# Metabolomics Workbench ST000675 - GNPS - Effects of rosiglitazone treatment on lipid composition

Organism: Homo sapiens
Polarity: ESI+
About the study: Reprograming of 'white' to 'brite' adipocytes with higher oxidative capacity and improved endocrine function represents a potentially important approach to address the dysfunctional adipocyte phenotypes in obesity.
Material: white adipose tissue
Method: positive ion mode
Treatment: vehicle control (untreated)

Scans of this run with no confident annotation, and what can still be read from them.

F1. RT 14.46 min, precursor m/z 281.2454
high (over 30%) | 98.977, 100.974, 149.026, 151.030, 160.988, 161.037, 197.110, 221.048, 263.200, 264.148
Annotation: Ion formula probably C18H33O2+. The call may need more than this one scan.

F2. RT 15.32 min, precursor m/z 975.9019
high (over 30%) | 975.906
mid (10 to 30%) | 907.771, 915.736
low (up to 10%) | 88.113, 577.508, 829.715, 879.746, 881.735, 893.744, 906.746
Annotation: Ion formula probably C61H119N2O6+. This ion alone may not settle the call.

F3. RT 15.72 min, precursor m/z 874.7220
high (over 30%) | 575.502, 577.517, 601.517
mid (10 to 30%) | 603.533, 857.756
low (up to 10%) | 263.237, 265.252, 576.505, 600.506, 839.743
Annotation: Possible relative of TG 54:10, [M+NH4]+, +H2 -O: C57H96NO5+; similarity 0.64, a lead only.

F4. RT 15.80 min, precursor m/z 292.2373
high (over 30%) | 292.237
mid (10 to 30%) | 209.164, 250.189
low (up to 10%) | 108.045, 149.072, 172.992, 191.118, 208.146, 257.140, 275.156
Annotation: By mass alone: 108.045 C6H6NO+.

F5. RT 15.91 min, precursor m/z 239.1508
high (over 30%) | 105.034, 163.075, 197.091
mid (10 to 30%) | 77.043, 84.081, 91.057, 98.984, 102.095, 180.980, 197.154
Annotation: By mass alone: 84.081 C5H10N+.

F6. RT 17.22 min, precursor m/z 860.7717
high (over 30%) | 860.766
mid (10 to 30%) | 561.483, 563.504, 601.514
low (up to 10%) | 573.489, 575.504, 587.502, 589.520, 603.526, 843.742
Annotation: The ion is C54H102NO6+. Likely class: Glycerolipids.
Assigned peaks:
- 563.504 C36H67O4+
- 573.489 C37H65O4+
- 575.504 C37H67O4+
- 587.502 C38H67O4+
- 589.520 C38H69O4+
- 603.526 C38H69NO4+•
- 843.742 C54H99O6+ (loss of NH3)
- 860.766 C54H102NO6+ precursor

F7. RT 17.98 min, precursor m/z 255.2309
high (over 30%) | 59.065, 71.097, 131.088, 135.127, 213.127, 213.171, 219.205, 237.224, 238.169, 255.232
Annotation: Ion formula probably C16H31O2+.
